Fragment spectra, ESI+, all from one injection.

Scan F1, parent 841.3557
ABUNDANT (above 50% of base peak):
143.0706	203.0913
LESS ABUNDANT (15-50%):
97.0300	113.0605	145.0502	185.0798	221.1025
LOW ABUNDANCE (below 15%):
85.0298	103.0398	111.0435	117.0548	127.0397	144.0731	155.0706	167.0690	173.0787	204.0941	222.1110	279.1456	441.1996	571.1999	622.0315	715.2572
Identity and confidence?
By mass alone: 117.0548 C5H9O3+, 85.0298 C4H5O2+. It comes off at 1.5 min.

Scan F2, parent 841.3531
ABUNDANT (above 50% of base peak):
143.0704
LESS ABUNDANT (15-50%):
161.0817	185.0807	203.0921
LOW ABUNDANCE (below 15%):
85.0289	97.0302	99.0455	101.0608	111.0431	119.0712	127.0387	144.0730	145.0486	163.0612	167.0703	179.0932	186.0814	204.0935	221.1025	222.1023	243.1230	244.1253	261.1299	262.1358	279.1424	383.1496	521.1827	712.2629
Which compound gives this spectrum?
By mass alone: 119.0712 C5H11O3+, 97.0302 C5H5O2+. It comes off at 2.7 min.

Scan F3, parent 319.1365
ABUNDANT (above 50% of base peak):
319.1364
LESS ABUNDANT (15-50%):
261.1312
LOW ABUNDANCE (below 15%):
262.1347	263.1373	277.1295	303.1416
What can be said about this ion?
Ion C12H24NaO8+, likely [M+Na]+ of C12H24O8; structure open. A better scan would help confirm this. It comes off at 2.9 min.
Peak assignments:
319.1364 C12H24NaO8+ (precursor)
261.1312 C10H22NaO6+

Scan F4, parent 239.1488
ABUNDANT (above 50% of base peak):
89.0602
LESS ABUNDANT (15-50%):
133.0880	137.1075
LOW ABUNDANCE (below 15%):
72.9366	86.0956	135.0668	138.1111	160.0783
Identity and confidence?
Tentatively pentaethylene glycol, OCCOCCOCCOCCOCCO (C10H22O6, [M+H]+). Class: Organooxygen compounds. It comes off at 1.5 min.
Structure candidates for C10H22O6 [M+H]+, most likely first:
pentaethylene glycol, OCCOCCOCCOCCOCCO 0.55
something else 0.45
Peak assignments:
135.0668 C5H11O4+
133.0880 C6H13O3+
89.0602 C4H9O2+

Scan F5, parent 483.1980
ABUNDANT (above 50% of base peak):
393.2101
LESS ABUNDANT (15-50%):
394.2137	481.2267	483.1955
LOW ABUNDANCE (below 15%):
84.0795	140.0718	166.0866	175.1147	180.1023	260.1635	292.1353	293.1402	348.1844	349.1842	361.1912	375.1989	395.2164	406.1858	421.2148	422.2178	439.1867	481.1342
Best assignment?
Formula candidates: C26H31N2O5S+ (score 0.10, explains 82%). It comes off at 3.3 min.

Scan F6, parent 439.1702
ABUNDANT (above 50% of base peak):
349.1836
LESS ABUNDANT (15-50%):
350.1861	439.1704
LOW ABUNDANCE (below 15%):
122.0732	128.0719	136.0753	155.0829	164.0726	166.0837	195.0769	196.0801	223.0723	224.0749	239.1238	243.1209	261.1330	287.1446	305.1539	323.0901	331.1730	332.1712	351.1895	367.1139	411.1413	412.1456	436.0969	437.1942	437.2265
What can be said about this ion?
Formula candidates: C24H27N2O4S+ (score 0.13, explains 93%). It comes off at 3.1 min.

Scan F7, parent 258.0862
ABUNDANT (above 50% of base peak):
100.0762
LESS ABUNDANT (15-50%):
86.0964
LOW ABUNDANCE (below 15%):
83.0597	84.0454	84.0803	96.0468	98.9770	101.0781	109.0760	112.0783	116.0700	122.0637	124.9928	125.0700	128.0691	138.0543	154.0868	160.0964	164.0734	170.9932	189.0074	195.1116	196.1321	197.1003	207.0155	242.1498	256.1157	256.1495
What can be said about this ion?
By mass alone: 116.0700 C5H10NO2+, 84.0803 C5H10N+, 84.0454 C4H6NO+. It comes off at 0.6 min.

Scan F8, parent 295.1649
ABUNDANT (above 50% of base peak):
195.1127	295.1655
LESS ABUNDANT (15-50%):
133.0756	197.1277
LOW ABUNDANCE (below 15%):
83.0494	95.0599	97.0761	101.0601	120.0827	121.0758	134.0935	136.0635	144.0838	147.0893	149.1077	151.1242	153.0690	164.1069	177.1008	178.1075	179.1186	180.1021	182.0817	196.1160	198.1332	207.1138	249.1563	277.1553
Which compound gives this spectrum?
Tentative composition C15H23N2O4+. A better scan would help confirm this. It comes off at 3.0 min.
Peak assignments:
295.1655 C15H23N2O4+ (precursor)
197.1277 C10H17N2O2+
195.1127 C10H15N2O2+
133.0756 C8H9N2+
101.0601 C5H9O2+
97.0761 C5H9N2+
95.0599 C5H7N2+

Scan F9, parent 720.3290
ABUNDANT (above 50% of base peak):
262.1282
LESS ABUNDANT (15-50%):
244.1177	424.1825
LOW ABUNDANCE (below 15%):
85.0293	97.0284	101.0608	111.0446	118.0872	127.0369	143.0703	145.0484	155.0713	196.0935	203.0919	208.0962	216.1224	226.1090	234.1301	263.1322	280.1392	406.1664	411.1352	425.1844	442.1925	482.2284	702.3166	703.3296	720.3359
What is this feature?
Neutral losses: H2O to 702.3166. By mass alone: 85.0293 C4H5O2+. It comes off at 0.9 min.

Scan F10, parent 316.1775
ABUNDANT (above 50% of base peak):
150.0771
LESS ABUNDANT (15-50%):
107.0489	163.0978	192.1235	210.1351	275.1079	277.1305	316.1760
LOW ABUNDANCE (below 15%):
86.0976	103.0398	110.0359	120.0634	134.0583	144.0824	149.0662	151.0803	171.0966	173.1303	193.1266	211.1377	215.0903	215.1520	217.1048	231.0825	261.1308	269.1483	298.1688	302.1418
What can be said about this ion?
Formula candidates: C15H26NO6+ (score 0.87, explains 62%). Top candidate: [M+H]+ of C15H25NO6. Under C15H26NO6+: peaks explained: 298.1688 C15H24NO5+, 210.1351 C8H20NO5+, 192.1235 C8H18NO4+, 163.0978 C7H15O4+, 150.0771 C5H12NO4+, 144.0824 C10H10N+, 107.0489 C7H7O+, 103.0398 C4H7O3+, 86.0976 C5H12N+. It comes off at 2.7 min.

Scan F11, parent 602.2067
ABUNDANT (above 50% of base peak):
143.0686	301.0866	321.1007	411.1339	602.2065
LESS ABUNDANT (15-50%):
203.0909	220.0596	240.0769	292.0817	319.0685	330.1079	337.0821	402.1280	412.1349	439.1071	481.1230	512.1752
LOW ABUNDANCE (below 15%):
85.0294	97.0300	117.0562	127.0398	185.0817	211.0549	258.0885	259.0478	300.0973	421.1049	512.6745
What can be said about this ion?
By mass alone: 85.0294 C4H5O2+. It comes off at 0.7 min.

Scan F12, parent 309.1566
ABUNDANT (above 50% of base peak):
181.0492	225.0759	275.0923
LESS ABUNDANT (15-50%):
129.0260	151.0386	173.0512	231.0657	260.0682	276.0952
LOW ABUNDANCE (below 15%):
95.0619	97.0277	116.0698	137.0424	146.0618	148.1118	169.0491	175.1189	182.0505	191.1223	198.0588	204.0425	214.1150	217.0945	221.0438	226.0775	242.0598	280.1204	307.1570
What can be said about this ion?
By mass alone: 116.0698 C5H10NO2+, 95.0619 C5H7N2+. It comes off at 3.1 min.

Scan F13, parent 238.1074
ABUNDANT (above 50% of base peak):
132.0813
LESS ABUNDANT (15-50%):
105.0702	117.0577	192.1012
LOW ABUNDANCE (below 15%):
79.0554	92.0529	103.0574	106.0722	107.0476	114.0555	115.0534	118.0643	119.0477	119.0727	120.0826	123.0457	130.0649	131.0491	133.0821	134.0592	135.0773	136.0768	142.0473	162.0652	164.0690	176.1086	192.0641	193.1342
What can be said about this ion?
Tentatively 2-[(2-methoxyacetyl)amino]-3-phenylpropanoic acid, COCC(=O)NC(Cc1ccccc1)C(=O)O or a related isomer (C12H15NO4, [M+H]+). Class: Carboxylic acids and derivatives. It comes off at 1.2 min.
Structure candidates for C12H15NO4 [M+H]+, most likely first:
2-[(2-methoxyacetyl)amino]-3-phenylpropanoic acid, COCC(=O)NC(Cc1ccccc1)C(=O)O 0.34
N-lactoyl-phenylalanine, CC(O)C(=O)NC(Cc1ccccc1)C(=O)O 0.05
something else 0.61
Peak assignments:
192.1012 C11H14NO2+
176.1086 C11H14NO+
136.0768 C8H10NO+
132.0813 C9H10N+
131.0491 C9H7O+
130.0649 C9H8N+
123.0457 C7H7O2+
120.0826 C8H10N+
119.0727 C5H11O3+
118.0643 C8H8N+
115.0534 C9H7+
114.0555 C5H8NO2+
105.0702 C8H9+
79.0554 C6H7+

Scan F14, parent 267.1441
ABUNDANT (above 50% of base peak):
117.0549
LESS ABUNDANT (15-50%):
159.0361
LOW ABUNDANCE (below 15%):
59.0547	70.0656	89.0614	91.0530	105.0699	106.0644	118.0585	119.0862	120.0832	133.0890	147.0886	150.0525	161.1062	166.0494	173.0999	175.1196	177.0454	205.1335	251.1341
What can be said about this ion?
By mass alone: 117.0549 C5H9O3+, 89.0614 C4H9O2+, 70.0656 C4H8N+. It comes off at 3.2 min.

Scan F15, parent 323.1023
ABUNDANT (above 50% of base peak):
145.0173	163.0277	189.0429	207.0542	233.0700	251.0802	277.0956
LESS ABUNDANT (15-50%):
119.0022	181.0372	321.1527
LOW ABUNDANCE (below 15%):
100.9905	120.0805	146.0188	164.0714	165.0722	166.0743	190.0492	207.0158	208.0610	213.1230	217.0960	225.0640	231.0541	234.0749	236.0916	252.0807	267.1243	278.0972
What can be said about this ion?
Reads as metal adduct ion. It comes off at 1.5 min.

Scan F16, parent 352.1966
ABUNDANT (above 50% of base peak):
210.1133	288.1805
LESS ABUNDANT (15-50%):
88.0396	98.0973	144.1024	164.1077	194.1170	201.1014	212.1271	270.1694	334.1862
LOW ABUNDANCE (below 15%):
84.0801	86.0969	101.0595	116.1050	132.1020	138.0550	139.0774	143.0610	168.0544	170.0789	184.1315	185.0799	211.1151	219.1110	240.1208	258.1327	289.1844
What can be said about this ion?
Ion C15H30NO8+, likely [M+H]+ of C15H29NO8; structure open. Class: Carboxylic acids and derivatives. It comes off at 0.8 min.
Peak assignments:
334.1862 C15H28NO7+
288.1805 C14H26NO5+
270.1694 C14H24NO4+
258.1327 C12H20NO5+
164.1077 C10H14NO+
144.1024 C7H14NO2+
139.0774 C8H11O2+
138.0550 C7H8NO2+
132.1020 C6H14NO2+
101.0595 C5H9O2+
98.0973 C6H12N+
88.0396 C3H6NO2+
86.0969 C5H12N+
84.0801 C5H10N+

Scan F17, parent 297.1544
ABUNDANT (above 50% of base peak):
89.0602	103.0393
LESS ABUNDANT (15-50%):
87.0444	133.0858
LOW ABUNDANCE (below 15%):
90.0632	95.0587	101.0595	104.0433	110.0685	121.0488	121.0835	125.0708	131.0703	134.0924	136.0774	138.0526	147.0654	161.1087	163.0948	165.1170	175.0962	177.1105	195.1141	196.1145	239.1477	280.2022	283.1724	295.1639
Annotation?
Reads as magnesium adduct ion (MgC10H24N3O4Na+). It comes off at 2.9 min.

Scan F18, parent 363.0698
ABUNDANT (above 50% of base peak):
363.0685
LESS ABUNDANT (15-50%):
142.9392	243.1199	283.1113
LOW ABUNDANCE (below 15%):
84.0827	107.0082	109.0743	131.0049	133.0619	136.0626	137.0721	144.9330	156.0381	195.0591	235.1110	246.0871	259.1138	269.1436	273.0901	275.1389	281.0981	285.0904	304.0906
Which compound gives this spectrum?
Neutral losses: SO3 to 283.1113. By mass alone: 84.0827 C5H10N+. It comes off at 0.8 min.

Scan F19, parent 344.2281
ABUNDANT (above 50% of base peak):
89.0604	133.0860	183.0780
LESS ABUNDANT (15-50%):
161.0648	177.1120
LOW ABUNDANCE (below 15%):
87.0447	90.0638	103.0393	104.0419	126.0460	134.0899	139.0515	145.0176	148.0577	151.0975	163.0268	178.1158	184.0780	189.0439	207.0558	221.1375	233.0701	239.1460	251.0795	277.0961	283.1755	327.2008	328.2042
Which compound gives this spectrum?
Tentative composition C14H34NO8+. This ion alone may not settle the call. It comes off at 3.2 min.
Peak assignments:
327.2008 C14H31O8+
177.1120 C8H17O4+
133.0860 C6H13O3+
103.0393 C4H7O3+
89.0604 C4H9O2+
87.0447 C4H7O2+

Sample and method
Organism: Homo sapiens
Acquired on: maXis
Study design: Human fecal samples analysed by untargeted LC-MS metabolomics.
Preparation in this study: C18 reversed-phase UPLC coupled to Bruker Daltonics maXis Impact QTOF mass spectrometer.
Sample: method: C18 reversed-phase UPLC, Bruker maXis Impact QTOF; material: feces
Study: ONR - Human- QTOF
MassIVE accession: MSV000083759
